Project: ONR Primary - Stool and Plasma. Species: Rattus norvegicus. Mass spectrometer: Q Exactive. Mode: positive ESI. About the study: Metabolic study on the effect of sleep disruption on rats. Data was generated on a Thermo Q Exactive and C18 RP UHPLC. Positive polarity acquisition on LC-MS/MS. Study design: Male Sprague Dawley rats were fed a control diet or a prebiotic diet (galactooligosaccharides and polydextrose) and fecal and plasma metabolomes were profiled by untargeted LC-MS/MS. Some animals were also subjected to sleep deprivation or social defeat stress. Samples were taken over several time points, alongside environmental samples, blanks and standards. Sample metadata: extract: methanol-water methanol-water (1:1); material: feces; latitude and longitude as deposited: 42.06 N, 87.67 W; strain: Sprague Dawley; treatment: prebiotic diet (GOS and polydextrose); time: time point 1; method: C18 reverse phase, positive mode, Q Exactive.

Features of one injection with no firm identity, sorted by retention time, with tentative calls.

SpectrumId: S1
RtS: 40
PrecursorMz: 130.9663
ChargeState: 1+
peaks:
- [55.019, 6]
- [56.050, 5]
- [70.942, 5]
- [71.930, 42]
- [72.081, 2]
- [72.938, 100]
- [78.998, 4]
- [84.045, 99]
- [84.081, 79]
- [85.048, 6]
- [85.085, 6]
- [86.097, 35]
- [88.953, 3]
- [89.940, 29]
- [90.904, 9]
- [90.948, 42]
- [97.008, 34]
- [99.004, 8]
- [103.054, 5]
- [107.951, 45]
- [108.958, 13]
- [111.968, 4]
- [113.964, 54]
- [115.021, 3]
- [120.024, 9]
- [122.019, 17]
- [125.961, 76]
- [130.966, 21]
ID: Likely inorganic or metal-containing ion. Confidence 0.80.

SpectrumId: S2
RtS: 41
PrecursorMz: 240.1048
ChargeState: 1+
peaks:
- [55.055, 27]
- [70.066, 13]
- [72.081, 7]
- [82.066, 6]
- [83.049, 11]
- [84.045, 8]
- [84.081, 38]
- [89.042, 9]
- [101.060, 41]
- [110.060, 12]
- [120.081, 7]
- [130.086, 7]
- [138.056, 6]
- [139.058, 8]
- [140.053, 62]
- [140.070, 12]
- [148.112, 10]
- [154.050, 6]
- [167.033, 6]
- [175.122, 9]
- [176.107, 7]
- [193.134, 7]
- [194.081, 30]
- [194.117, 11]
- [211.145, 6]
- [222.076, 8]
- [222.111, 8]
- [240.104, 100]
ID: Ranked ion formulas (unconfirmed): C12H18NO2S+ (score 0.75, explains 69%). Top candidate: [M+H]+ of C12H17NO2S. Assuming C12H18NO2S+: assigned ions: 194.117 C11H16NO2+, 176.107 C11H14NO+, 148.112 C10H14N+, 140.070 C7H10NO2+, 140.053 C7H10NS+, 139.058 C8H11S+, 138.056 C7H8NO2+, 130.086 C6H12NO2+, 120.081 C8H10N+, 110.060 C6H8NO+, 101.060 C5H9O2+, 89.042 C4H9S+, 84.081 C5H10N+, 84.045 C4H6NO+, 83.049 C5H7O+, 82.066 C5H8N+, 72.081 C4H10N+, 70.066 C4H8N+, 55.055 C4H7+.

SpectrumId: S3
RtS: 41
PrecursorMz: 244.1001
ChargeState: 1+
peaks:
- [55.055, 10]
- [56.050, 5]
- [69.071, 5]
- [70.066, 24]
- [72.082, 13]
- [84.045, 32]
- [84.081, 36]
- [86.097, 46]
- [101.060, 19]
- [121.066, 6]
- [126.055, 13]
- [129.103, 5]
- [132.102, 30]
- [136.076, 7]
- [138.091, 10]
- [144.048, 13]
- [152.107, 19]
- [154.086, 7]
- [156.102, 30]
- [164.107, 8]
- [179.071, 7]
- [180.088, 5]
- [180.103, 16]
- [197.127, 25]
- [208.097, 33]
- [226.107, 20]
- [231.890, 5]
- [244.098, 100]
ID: Ranked ion formulas (unconfirmed): C11H18NO3S+ (score 0.59, explains 81%). Top candidate: [M+H]+ of C11H17NO3S. Assuming C11H18NO3S+: fragment formulas: 208.097 C11H14NO3+, 180.103 C10H14NO2+, 179.071 C10H11O3+, 164.107 C10H14NO+, 156.102 C8H14NO2+, 154.086 C8H12NO2+, 152.107 C9H14NO+, 144.048 C6H10NOS+, 138.091 C8H12NO+, 136.076 C8H10NO+, 132.102 C6H14NO2+, 126.055 C6H8NO2+, 121.066 C8H9O+, 101.060 C5H9O2+, 86.097 C5H12N+, 84.081 C5H10N+, 84.045 C4H6NO+, 72.082 C4H10N+, 70.066 C4H8N+, 69.071 C5H9+, 56.050 C3H6N+, 55.055 C4H7+.

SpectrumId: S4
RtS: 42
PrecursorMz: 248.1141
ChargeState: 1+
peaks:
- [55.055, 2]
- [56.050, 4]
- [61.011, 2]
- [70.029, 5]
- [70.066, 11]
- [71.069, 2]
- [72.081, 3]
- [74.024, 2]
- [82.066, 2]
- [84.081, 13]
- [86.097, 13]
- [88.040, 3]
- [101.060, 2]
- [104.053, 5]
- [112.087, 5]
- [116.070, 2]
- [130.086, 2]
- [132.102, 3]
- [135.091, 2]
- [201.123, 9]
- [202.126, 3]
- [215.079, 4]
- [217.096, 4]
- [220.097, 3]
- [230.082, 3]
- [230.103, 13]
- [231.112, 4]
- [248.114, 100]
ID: Small ions: 132.102 C6H14NO2+, 116.070 C5H10NO2+, 112.087 C5H10N3+, 101.060 C5H9O2+, 88.040 C3H6NO2+, 86.097 C5H12N+, 84.081 C5H10N+, 82.066 C5H8N+, 74.024 C2H4NO2+, 72.081 C4H10N+, 70.066 C4H8N+, 70.029 C3H4NO+, 56.050 C3H6N+. Commonly read as 86.097 (leucine or isoleucine immonium), 84.081 (lysine or pipecolate immonium), 70.066 (proline immonium), though other structures fit.

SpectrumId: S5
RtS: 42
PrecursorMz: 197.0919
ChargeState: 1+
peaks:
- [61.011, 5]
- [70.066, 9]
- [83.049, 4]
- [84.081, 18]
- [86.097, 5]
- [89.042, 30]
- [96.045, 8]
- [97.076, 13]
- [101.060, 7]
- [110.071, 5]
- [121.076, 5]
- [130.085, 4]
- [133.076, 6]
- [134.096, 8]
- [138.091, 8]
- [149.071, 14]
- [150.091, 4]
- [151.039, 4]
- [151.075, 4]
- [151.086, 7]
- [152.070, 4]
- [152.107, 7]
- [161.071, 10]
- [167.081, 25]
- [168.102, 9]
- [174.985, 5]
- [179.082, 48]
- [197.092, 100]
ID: Ion formula probably C9H13N2O3+. Confidence 0.80.
Fragment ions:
- 70.066 C4H8N+ (loss of C5H5NO3)
- 83.049 C5H7O+ (loss of C4H6N2O2)
- 84.081 C5H10N+ (loss of C4H3NO3)
- 96.045 C5H6NO+ (loss of C4H7NO2)
- 97.076 C5H9N2+ (loss of C4H4O3)
- 101.060 C5H9O2+ (loss of C4H4N2O)
- 121.076 C7H9N2+ (loss of C2H4O3)
- 130.085 C6H12NO2+ (loss of C3HNO)
- 133.076 C8H9N2+ (loss of CH2O2 + H2O)
- 138.091 C8H12NO+ (loss of CHNO2)
- 149.071 C8H9N2O+ (loss of CH4O2)
- 151.039 C8H7O3+ (loss of CH6N2)
- 151.086 C8H11N2O+ (loss of CH2O2)
- 152.070 C8H10NO2+ (loss of CH3NO)
- 161.071 C9H9N2O+ (loss of 2 H2O)
- 167.081 C8H11N2O2+ (loss of CH2O)
- 179.082 C9H11N2O2+ (loss of H2O)
- 197.092 C9H13N2O3+ (precursor)

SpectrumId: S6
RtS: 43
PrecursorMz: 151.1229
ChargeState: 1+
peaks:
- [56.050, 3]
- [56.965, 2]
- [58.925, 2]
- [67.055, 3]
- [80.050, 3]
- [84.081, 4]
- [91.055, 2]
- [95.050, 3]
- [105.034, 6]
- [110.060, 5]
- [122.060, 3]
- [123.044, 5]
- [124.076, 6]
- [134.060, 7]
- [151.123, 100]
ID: Ion formula probably C9H15N2+. A better scan would help confirm this.

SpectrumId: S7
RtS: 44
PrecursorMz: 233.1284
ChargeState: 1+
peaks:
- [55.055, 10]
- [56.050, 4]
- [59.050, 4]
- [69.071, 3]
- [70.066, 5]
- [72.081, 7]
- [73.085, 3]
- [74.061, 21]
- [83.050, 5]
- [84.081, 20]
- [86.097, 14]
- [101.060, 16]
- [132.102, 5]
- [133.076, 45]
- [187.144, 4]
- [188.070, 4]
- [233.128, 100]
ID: Ion formula probably C13H17N2O2+. A better scan would help confirm this. Confidence 0.71.
Fragment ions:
- 55.055 C4H7+ (loss of C9H10N2O2)
- 56.050 C3H6N+ (loss of C10H11NO2)
- 59.050 C3H7O+ (loss of C10H10N2O)
- 69.071 C5H9+ (loss of C8H8N2O2)
- 70.066 C4H8N+ (loss of C9H9NO2)
- 72.081 C4H10N+ (loss of C9H7NO2)
- 74.061 C3H8NO+ (loss of C10H9NO)
- 83.050 C5H7O+ (loss of C8H10N2O)
- 84.081 C5H10N+ (loss of C8H7NO2)
- 86.097 C5H12N+ (loss of C8H5NO2)
- 101.060 C5H9O2+ (loss of C8H8N2)
- 133.076 C8H9N2+ (loss of C5H8O2)
- 188.070 C11H10NO2+ (loss of C2H7N)
- 233.128 C13H17N2O2+ (precursor)

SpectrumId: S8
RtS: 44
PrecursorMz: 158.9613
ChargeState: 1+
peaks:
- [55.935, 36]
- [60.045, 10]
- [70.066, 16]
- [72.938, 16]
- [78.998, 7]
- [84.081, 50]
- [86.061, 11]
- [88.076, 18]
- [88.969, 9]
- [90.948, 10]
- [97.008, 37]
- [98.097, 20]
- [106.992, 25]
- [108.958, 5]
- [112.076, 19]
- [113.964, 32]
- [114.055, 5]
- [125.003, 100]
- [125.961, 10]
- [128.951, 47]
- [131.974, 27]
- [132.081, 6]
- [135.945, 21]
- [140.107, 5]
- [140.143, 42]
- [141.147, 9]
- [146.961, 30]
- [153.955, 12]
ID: Likely iron adduct ion: FeC3H5NO3+. A better scan would help confirm this. Confidence 0.94.

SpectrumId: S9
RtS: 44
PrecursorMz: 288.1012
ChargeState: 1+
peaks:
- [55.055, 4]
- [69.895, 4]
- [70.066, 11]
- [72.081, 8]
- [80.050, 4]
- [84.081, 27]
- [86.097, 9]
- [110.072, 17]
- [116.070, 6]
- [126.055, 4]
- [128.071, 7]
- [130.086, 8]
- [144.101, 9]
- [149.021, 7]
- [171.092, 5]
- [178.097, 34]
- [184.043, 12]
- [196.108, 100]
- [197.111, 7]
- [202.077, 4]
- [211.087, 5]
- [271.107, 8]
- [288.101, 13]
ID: Small ions: 171.092 C11H11N2+, 130.086 C6H12NO2+, 128.071 C6H10NO2+, 116.070 C5H10NO2+, 110.072 C5H8N3+, 86.097 C5H12N+, 84.081 C5H10N+, 72.081 C4H10N+, 70.066 C4H8N+. Commonly read as 110.072 (histidine immonium), 84.081 (lysine or pipecolate immonium), though other structures fit. Ranked ion formulas (unconfirmed): C11H18N3O4S+ (score 0.19, explains 81%).

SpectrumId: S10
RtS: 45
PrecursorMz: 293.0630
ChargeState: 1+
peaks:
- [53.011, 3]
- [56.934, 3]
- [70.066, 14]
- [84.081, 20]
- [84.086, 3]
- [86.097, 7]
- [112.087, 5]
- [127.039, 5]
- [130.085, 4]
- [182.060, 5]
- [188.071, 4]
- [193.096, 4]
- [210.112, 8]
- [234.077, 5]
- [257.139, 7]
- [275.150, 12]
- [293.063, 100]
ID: Small ions: 86.097 C5H12N+, 84.081 C5H10N+, 70.066 C4H8N+. Commonly read as 86.097 (leucine or isoleucine immonium), 84.081 (lysine or pipecolate immonium), 70.066 (proline immonium), though other structures fit.

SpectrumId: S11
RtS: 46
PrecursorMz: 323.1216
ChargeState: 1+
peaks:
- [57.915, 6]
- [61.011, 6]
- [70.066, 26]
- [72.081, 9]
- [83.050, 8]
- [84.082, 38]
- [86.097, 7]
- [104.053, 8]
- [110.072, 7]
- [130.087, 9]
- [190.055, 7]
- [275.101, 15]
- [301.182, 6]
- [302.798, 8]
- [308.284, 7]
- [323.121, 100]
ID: Ion formula probably C13H20N2NaO6+. This ion alone may not settle the call. Confidence 0.63.
Fragment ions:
- 70.066 C4H8N+
- 72.081 C4H10N+
- 83.050 C5H7O+
- 84.082 C5H10N+
- 86.097 C5H12N+
- 130.087 C6H12NO2+ (loss of C7H8NNaO4)
- 275.101 C12H16N2NaO4+ (loss of CH4O2)
- 323.121 C13H20N2NaO6+ (precursor)

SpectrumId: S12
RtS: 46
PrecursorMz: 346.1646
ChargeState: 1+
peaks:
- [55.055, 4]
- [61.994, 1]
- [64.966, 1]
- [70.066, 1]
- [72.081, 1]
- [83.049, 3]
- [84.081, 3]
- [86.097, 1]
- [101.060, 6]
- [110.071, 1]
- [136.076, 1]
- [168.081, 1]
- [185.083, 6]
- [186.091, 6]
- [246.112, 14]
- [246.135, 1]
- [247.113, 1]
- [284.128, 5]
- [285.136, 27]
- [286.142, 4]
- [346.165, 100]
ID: Ranked ion formulas (unconfirmed): C19H24NO5+ (score 0.88, explains 77%). Assuming C19H24NO5+: fragments: 284.128 C17H18NO3+, 246.112 C14H16NO3+, 186.091 C12H12NO+, 101.060 C5H9O2+, 86.097 C5H12N+, 84.081 C5H10N+, 83.049 C5H7O+, 72.081 C4H10N+, 70.066 C4H8N+, 55.055 C4H7+.

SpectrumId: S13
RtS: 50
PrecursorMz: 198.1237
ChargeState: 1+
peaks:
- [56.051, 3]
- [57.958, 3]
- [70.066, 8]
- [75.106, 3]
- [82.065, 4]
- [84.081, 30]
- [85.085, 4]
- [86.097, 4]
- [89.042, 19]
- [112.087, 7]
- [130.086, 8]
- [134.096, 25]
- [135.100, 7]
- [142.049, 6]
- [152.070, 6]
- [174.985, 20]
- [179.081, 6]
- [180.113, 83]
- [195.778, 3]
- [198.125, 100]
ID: Likely formula C9H15N3O2 ([M+H]+, ion C9H16N3O2+). Confidence 0.81.
Fragment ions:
- 70.066 C4H8N+ (loss of C5H8N2O2)
- 82.065 C5H8N+ (loss of C4H8N2O2)
- 84.081 C5H10N+ (loss of C4H6N2O2)
- 86.097 C5H12N+ (loss of C4H4N2O2)
- 112.087 C5H10N3+ (loss of C4H6O2)
- 130.086 C6H12NO2+ (loss of C3H4N2)
- 152.070 C8H10NO2+ (loss of CH6N2)
- 180.113 C9H14N3O+ (loss of H2O)
- 198.125 C9H16N3O2+ (precursor)
Chance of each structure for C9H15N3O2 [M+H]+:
- O=C(O)CCCNCCc1cnc[nH]1 (in silico), p=0.19
- something else, p=0.81

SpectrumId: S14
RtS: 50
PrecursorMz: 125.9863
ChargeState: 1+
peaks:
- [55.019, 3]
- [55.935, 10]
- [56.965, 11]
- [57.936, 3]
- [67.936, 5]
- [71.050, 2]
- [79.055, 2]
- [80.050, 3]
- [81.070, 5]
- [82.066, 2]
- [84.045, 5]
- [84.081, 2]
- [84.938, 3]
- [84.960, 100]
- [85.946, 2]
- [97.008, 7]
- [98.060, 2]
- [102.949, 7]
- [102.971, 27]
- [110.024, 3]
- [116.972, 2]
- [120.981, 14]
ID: Likely calcium adduct ion: CaC3H4NO2+. Confidence 0.65.

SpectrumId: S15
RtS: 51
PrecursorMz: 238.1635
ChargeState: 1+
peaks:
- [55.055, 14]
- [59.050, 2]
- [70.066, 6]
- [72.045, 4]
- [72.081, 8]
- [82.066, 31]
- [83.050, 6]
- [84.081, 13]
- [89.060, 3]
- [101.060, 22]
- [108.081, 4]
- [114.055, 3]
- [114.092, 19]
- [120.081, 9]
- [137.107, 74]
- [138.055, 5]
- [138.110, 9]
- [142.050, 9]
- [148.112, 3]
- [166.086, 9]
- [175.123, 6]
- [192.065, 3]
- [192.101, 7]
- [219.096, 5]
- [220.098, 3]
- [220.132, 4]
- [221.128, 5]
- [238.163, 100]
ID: Small ions: 120.081 C8H10N+, 108.081 C7H10N+, 84.081 C5H10N+, 82.066 C5H8N+, 72.081 C4H10N+, 70.066 C4H8N+. Commonly read as 84.081 (lysine or pipecolate immonium), though other structures fit.

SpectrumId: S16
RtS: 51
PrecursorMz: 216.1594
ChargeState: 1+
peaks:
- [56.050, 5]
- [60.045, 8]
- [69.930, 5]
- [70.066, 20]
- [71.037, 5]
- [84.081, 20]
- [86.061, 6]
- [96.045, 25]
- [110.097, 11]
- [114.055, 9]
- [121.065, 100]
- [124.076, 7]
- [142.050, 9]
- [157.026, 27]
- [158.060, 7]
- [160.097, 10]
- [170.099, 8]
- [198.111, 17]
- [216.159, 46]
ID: Likely formula C11H21NO3 ([M+H]+, ion C11H22NO3+). Confidence 0.83.
Fragment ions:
- 56.050 C3H6N+ (loss of C8H16O3)
- 60.045 C2H6NO+ (loss of C9H16O2)
- 70.066 C4H8N+ (loss of C7H14O3)
- 84.081 C5H10N+ (loss of C6H12O3)
- 96.045 C5H6NO+ (loss of C6H16O2)
- 110.097 C7H12N+ (loss of C4H10O3)
- 114.055 C5H8NO2+ (loss of C6H14O)
- 121.065 C8H9O+ (loss of C3H13NO2)
- 160.097 C7H14NO3+ (loss of C4H8)
- 216.159 C11H22NO3+ (precursor)
Chance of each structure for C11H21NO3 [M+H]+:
- CC(=O)CC(C)NC(CC(C)C)C(=O)O, p=0.07
- CCC=CCCCNC(C(=O)O)C(C)O, p=0.05
- CCC(C)C(NC(C)CC(C)=O)C(=O)O, p=0.03
- something else, p=0.85

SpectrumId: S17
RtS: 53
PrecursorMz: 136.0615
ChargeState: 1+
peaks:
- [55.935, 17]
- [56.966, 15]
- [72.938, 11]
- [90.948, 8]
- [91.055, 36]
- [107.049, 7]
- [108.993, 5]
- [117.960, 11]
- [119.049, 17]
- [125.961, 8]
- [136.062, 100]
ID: Ion formula probably C5H6N5+. A better scan would help confirm this.

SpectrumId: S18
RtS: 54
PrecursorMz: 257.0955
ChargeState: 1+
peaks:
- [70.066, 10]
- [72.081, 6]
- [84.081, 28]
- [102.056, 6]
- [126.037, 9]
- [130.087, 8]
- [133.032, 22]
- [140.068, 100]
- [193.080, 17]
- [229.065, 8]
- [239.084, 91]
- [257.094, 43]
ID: Neutral losses: H2O to 239.084, CH2O2 + H2O to 193.080. Small ions: 130.087 C6H12NO2+, 102.056 C4H8NO2+, 84.081 C5H10N+, 72.081 C4H10N+, 70.066 C4H8N+. Commonly read as 84.081 (lysine or pipecolate immonium), though other structures fit.

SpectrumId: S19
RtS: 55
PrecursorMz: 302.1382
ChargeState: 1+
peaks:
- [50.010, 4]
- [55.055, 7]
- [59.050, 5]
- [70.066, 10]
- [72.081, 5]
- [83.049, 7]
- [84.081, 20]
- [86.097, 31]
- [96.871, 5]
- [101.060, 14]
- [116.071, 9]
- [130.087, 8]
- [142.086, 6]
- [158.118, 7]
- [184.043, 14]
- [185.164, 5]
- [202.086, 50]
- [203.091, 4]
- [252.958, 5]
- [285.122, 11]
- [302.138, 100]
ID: Ion formula probably C17H20NO4+. The call may need more than this one scan. Confidence 0.80.
Fragment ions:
- 55.055 C4H7+
- 59.050 C3H7O+
- 70.066 C4H8N+
- 72.081 C4H10N+
- 83.049 C5H7O+
- 84.081 C5H10N+
- 86.097 C5H12N+
- 101.060 C5H9O2+
- 116.071 C5H10NO2+ (loss of C12H10O2)
- 130.087 C6H12NO2+ (loss of C11H8O2)
- 142.086 C7H12NO2+ (loss of C10H8O2)
- 202.086 C12H12NO2+ (loss of C5H8O2)
- 302.138 C17H20NO4+ (precursor)
Chance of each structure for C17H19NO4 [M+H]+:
- CC(=O)C(=Cc1ccc2c(c1)OCO2)C(=O)N1CCCCC1 (in silico), p=0.11
- something else, p=0.89
